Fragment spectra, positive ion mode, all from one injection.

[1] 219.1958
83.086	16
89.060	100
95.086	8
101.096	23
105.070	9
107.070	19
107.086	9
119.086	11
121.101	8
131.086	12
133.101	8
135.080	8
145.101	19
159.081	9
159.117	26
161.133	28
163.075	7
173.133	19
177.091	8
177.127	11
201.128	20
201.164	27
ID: [M+H]+ of C12H26O3; a weak lead is 1-[2-(2-butoxyethoxy)ethoxy]butane, CCCCOCCOCCOCCCC or something close to it. It comes off at 602 s.

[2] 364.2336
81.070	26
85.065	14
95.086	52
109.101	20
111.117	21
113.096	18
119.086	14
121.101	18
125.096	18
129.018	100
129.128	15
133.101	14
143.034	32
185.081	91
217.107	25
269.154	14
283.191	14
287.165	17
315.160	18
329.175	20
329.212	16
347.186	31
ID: Likely formula C17H30O7 ([M+NH4]+, ion C17H34NO7+). A better scan would help confirm this. (p = 0.91). It comes off at 590 s.
Peak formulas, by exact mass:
  m/z 81.070 C6H9+
  m/z 85.065 C5H9O+
  m/z 95.086 C7H11+
  m/z 109.101 C8H13+
  m/z 111.117 C8H15+
  m/z 113.096 C7H13O+
  m/z 119.086 C9H11+
  m/z 121.101 C9H13+
  m/z 125.096 C8H13O+
  m/z 129.018 C5H5O4+
  m/z 129.128 C8H17O+
  m/z 133.101 C10H13+
  m/z 143.034 C6H7O4+
  m/z 185.081 C9H13O4+
  m/z 217.107 C10H17O5+
  m/z 283.191 C16H27O4+ loss of CH7NO3

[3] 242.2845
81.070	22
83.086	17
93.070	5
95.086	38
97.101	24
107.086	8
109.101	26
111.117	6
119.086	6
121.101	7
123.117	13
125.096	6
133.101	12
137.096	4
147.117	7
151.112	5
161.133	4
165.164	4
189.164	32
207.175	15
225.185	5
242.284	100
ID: Tentative composition C16H36N+. It comes off at 591 s.

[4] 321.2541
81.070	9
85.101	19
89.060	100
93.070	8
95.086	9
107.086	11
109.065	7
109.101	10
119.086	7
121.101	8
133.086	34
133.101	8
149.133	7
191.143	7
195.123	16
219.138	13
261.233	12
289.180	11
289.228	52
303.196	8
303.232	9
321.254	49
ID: Tentative composition C19H33N2O2+. A better scan would help confirm this. (p = 0.89). It comes off at 605 s.
Peak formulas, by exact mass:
  m/z 81.070 C6H9+
  m/z 85.101 C6H13+
  m/z 93.070 C7H9+
  m/z 95.086 C7H11+
  m/z 107.086 C8H11+
  m/z 109.065 C7H9O+
  m/z 109.101 C8H13+
  m/z 119.086 C9H11+
  m/z 121.101 C9H13+
  m/z 133.101 C10H13+
  m/z 149.133 C11H17+
  m/z 191.143 C13H19O+
  m/z 219.138 C14H19O2+
  m/z 261.233 C17H29N2+ loss of C2H4O2
  m/z 289.228 C18H29N2O+ loss of CH4O
  m/z 321.254 precursor

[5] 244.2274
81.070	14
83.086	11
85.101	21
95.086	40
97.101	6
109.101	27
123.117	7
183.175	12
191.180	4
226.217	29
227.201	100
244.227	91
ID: [M+H]+ of C14H29NO2; a weak lead is N-lauroylethanolamine, CCCCCCCCCCCC(=O)NCCO or something close to it. Likely class: Organonitrogen compounds. (p = 0.51). It comes off at 594 s.
Chance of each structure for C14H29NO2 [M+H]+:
  N-lauroylethanolamine, CCCCCCCCCCCC(=O)NCCO 0.51
  N-(3-hydroxypropyl)undecanamide, CCCCCCCCCCC(=O)NCCCO 0.11
  2-aminoethyl dodecanoate, CCCCCCCCCCCC(=O)OCCN 0.05
  something else 0.33
Peak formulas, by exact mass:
  m/z 81.070 C6H9+
  m/z 83.086 C6H11+
  m/z 85.101 C6H13+
  m/z 95.086 C7H11+
  m/z 97.101 C7H13+
  m/z 109.101 C8H13+
  m/z 123.117 C9H15+
  m/z 183.175 C12H23O+ loss of C2H7NO
  m/z 226.217 C14H28NO+ loss of H2O
  m/z 227.201 C14H27O2+ loss of NH3
  m/z 244.227 precursor

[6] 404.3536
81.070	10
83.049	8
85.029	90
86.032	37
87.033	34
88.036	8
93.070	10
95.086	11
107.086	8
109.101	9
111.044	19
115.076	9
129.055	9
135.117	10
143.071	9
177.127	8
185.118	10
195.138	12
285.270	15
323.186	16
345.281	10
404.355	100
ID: Precursor loses C3H9N to 345.281. Fragments with one fitting formula: 143.071 C7H11O3+, 135.117 C10H15+, 129.055 C6H9O3+, 115.076 C6H11O2+, 111.044 C6H7O2+, 109.101 C8H13+, 107.086 C8H11+, 95.086 C7H11+, 93.070 C7H9+, 85.029 C4H5O2+, 83.049 C5H7O+, 81.070 C6H9+. It comes off at 608 s.

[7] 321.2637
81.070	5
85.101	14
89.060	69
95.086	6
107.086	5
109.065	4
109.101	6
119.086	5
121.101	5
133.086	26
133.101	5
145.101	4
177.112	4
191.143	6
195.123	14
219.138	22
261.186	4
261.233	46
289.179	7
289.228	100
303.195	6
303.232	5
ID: Fragments with one fitting formula: 133.086 C6H13O3+, 121.101 C9H13+, 119.086 C9H11+, 109.101 C8H13+, 107.086 C8H11+, 95.086 C7H11+, 89.060 C4H9O2+, 85.101 C6H13+. Often a marker: 133.086 (polyethylene glycol unit), 89.060 (polyethylene glycol unit); isomers are possible. It comes off at 608 s.

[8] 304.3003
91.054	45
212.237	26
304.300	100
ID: Benzododecinium, CCCCCCCCCCCC[N+](C)(C)Cc1ccccc1 or a close isomer (C21H38N, [M]+). Likely class: Benzene and substituted derivatives. (p = 0.97). It comes off at 590 s.
Chance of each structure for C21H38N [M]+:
  Benzododecinium, CCCCCCCCCCCC[N+](C)(C)Cc1ccccc1 0.97
  something else 0.03
Peak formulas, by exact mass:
  m/z 91.054 C7H7+
  m/z 212.237 C14H30N+ loss of C7H8
  m/z 304.300 precursor

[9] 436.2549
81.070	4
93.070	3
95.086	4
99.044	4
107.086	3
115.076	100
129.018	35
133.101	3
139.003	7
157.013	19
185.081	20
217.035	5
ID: [M+NH4]+ of C20H34O9; a weak lead is CCCCOC(=O)COC(=O)CC(O)(CC(=O)OCCCC)C(=O)OCCCC or something close to it. Likely class: Carboxylic acids and derivatives. (p = 0.52). It comes off at 604 s.
Peak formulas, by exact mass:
  m/z 115.076 C6H11O2+
  m/z 129.018 C5H5O4+
  m/z 157.013 C6H5O5+
  m/z 185.081 C9H13O4+
  m/z 217.035 C8H9O7+

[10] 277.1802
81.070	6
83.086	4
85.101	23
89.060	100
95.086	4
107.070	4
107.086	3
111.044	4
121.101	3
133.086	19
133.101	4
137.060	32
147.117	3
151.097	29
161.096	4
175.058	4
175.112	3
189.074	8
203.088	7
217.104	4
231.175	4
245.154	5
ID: Likely formula C17H24O3 ([M+H]+, ion C17H25O3+). (p = 0.79). It comes off at 605 s.
Peak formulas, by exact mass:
  m/z 81.070 C6H9+
  m/z 85.101 C6H13+
  m/z 107.070 C4H11O3+
  m/z 111.044 C6H7O2+
  m/z 137.060 C8H9O2+
  m/z 245.154 C16H21O2+ loss of CH4O

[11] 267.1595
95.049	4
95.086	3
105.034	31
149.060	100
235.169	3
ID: [M+H]+ of C15H22O4; best candidate, uncertain: 2-(2-butoxyethoxy)ethyl benzoate, CCCCOCCOCCOC(=O)c1ccccc1. Likely class: Benzene and substituted derivatives. (p = 0.70). It comes off at 605 s.
Chance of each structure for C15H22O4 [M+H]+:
  2-(2-butoxyethoxy)ethyl benzoate, CCCCOCCOCCOC(=O)c1ccccc1 0.70
  something else 0.30
Peak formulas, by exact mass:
  m/z 105.034 C7H5O+
  m/z 149.060 C9H9O2+

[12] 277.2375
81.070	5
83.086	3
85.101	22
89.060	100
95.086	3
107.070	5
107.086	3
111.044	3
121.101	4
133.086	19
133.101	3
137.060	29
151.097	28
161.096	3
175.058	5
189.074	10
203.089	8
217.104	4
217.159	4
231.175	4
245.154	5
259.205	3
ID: [M+H]+ of C15H32O4; a weak lead is 2-[2-(2-nonoxyethoxy)ethoxy]ethanol, CCCCCCCCCOCCOCCOCCO or something close to it. (p = 0.51). It comes off at 606 s.
Chance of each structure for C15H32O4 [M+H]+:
  2-[2-(2-nonoxyethoxy)ethoxy]ethanol, CCCCCCCCCOCCOCCOCCO 0.25
  something else 0.75
Peak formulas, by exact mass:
  m/z 81.070 C6H9+
  m/z 85.101 C6H13+
  m/z 107.070 C4H11O3+
  m/z 151.097 C6H15O4+

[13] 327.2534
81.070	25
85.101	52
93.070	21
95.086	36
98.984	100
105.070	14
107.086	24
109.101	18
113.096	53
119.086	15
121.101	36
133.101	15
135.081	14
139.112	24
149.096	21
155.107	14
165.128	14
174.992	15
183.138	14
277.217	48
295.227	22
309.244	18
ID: Likely formula C19H34O4 ([M+H]+, ion C19H35O4+). (p = 0.72). It comes off at 586 s.
Peak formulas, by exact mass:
  m/z 81.070 C6H9+
  m/z 85.101 C6H13+
  m/z 93.070 C7H9+
  m/z 95.086 C7H11+
  m/z 105.070 C8H9+
  m/z 107.086 C8H11+
  m/z 109.101 C8H13+
  m/z 113.096 C7H13O+
  m/z 119.086 C9H11+
  m/z 121.101 C9H13+
  m/z 133.101 C10H13+
  m/z 135.081 C9H11O+
  m/z 139.112 C9H15O+
  m/z 149.096 C10H13O+
  m/z 155.107 C9H15O2+
  m/z 165.128 C11H17O+
  m/z 183.138 C11H19O2+
  m/z 277.217 C18H29O2+ loss of CH6O2
  m/z 295.227 C18H31O3+ loss of CH4O
  m/z 309.244 C19H33O3+ loss of H2O

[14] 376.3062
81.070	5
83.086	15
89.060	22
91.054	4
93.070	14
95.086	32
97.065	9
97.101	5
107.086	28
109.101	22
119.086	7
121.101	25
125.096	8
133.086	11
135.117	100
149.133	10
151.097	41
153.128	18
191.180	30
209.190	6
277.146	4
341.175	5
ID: Likely formula C20H38O5 ([M+NH4]+, ion C20H42NO5+). (p = 0.89). It comes off at 586 s.
Peak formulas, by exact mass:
  m/z 81.070 C6H9+
  m/z 83.086 C6H11+
  m/z 91.054 C7H7+
  m/z 93.070 C7H9+
  m/z 95.086 C7H11+
  m/z 97.065 C6H9O+
  m/z 97.101 C7H13+
  m/z 107.086 C8H11+
  m/z 109.101 C8H13+
  m/z 119.086 C9H11+
  m/z 121.101 C9H13+
  m/z 125.096 C8H13O+
  m/z 135.117 C10H15+
  m/z 149.133 C11H17+
  m/z 151.097 C6H15O4+
  m/z 153.128 C10H17O+
  m/z 191.180 C14H23+

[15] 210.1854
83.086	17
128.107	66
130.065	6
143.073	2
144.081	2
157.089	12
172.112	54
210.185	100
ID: Ion formula C13H24NO+; adduct and structure open. A better scan would help confirm this. (p = 0.98). It comes off at 592 s.
Chance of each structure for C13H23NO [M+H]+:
  N,N-dicyclohexylformamide, O=CN(C1CCCCC1)C1CCCCC1 0.19
  N-cyclohexylcyclohexanecarboxamide, O=C(NC1CCCCC1)C1CCCCC1 0.05
  something else 0.76
Peak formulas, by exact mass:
  m/z 83.086 C6H11+
  m/z 128.107 C7H14NO+ loss of C6H10
  m/z 210.185 precursor

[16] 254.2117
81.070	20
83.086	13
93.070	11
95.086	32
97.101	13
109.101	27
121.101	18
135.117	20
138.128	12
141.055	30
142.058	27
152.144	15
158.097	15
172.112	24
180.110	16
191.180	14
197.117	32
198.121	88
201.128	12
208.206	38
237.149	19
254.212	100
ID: Ion formula C15H28NO2+; adduct and structure open. It comes off at 601 s.

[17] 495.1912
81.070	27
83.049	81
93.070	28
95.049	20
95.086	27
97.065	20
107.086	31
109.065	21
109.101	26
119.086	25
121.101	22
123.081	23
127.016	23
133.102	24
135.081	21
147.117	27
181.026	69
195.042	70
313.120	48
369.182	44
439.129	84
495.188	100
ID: Precursor loses C4H8 to 439.129. Candidate ion formulas, none certain: C21H37O9P2+ (score 0.84, explains 100%). The first would be C21H36O9P2 as [M+H]+. If C21H37O9P2+: fragment formulas: 439.129 C17H29O9P2+, 369.182 C19H30O5P+, 313.120 C15H22O5P+, 195.042 C6H12O5P+, 181.026 C5H10O5P+, 147.117 C11H15+, 135.081 C9H11O+, 133.102 C10H13+, 127.016 C2H8O4P+, 123.081 C8H11O+, 121.101 C9H13+, 119.086 C9H11+, 109.101 C8H13+, 109.065 C7H9O+, 107.086 C8H11+, 97.065 C6H9O+, 95.086 C7H11+, 95.049 C6H7O+, 93.070 C7H9+, 83.049 C5H7O+, 81.070 C6H9+. It comes off at 593 s.

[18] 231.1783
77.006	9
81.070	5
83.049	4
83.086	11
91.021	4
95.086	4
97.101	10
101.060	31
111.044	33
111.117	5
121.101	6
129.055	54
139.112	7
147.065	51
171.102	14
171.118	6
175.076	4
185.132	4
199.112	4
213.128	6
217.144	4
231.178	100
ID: Ion formula C13H27OS+; adduct and structure open. A better scan would help confirm this. Some main peaks are unassigned, so the spectrum may be mixed. It comes off at 596 s.

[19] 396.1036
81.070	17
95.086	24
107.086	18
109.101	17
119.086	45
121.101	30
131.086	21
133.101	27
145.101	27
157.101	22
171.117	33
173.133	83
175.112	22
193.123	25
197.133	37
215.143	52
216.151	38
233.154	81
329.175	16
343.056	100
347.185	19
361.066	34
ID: Precursor loses H2O + NH3 to 361.066. Fragments with one fitting formula: 173.133 C13H17+, 171.117 C13H15+, 157.101 C12H13+, 145.101 C11H13+, 133.101 C10H13+, 131.086 C10H11+, 121.101 C9H13+, 119.086 C9H11+, 109.101 C8H13+, 107.086 C8H11+, 95.086 C7H11+, 81.070 C6H9+. Candidate ion formulas, none certain: C19H23ClNO4S+ (score 0.16, explains 96%). It comes off at 584 s.

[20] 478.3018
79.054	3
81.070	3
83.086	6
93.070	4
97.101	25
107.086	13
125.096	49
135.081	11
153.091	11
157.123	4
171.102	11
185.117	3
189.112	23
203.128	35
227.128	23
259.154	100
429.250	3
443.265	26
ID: Tentative composition C23H44NO9+. It comes off at 604 s.
Peak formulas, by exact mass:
  m/z 83.086 C6H11+
  m/z 97.101 C7H13+
  m/z 107.086 C8H11+
  m/z 125.096 C8H13O+
  m/z 135.081 C9H11O+
  m/z 153.091 C9H13O2+
  m/z 157.123 C9H17O2+
  m/z 171.102 C9H15O3+
  m/z 189.112 C9H17O4+
  m/z 203.128 C10H19O4+
  m/z 227.128 C12H19O4+
  m/z 259.154 C13H23O5+
  m/z 443.265 C23H39O8+ loss of H2O + NH3

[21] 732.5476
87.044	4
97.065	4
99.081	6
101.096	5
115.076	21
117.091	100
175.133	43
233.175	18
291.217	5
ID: [M+NH4]+ of C36H74O13; best candidate, uncertain: PPG (12), CC(O)COC(C)COC(C)COC(C)COC(C)COC(C)COC(C)COC(C)COC(C)COC(C)COC(C)COC(C)CO. Likely class: Organooxygen compounds. (p = 0.68). It comes off at 597 s.
Chance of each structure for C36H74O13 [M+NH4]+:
  PPG (12), CC(O)COC(C)COC(C)COC(C)COC(C)COC(C)COC(C)COC(C)COC(C)COC(C)COC(C)COC(C)CO 0.68
  OCCCOCCCOCCCOCCCOCCCOCCCOCCCOCCCOCCCOCCCOCCCOCCCO 0.05
  something else 0.27
Peak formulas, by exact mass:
  m/z 87.044 C4H7O2+
  m/z 97.065 C6H9O+
  m/z 99.081 C6H11O+
  m/z 101.096 C6H13O+
  m/z 115.076 C6H11O2+
  m/z 117.091 C6H13O2+
  m/z 175.133 C9H19O3+
  m/z 233.175 C12H25O4+
  m/z 291.217 C15H31O5+

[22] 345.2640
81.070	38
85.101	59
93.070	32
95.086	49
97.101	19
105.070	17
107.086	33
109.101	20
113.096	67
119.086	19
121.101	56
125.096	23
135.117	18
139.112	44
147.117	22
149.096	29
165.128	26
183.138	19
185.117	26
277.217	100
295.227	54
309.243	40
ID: A weak lead: FA 18:1;O3 methyl ester, C19H36O5, [M+H]+. (p = 0.54). It comes off at 586 s.
Peak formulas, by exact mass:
  m/z 81.070 C6H9+
  m/z 85.101 C6H13+
  m/z 93.070 C7H9+
  m/z 95.086 C7H11+
  m/z 97.101 C7H13+
  m/z 105.070 C8H9+
  m/z 107.086 C8H11+
  m/z 109.101 C8H13+
  m/z 113.096 C7H13O+
  m/z 119.086 C9H11+
  m/z 121.101 C9H13+
  m/z 125.096 C8H13O+
  m/z 135.117 C10H15+
  m/z 139.112 C9H15O+
  m/z 147.117 C11H15+
  m/z 149.096 C10H13O+
  m/z 165.128 C11H17O+
  m/z 183.138 C11H19O2+
  m/z 185.117 C10H17O3+
  m/z 277.217 C18H29O2+ loss of CH8O3
  m/z 295.227 C18H31O3+ loss of CH6O2
  m/z 309.243 C19H33O3+ loss of 2 H2O

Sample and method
Source given for the study: environmental samples
Instrument: Q Exactive
Study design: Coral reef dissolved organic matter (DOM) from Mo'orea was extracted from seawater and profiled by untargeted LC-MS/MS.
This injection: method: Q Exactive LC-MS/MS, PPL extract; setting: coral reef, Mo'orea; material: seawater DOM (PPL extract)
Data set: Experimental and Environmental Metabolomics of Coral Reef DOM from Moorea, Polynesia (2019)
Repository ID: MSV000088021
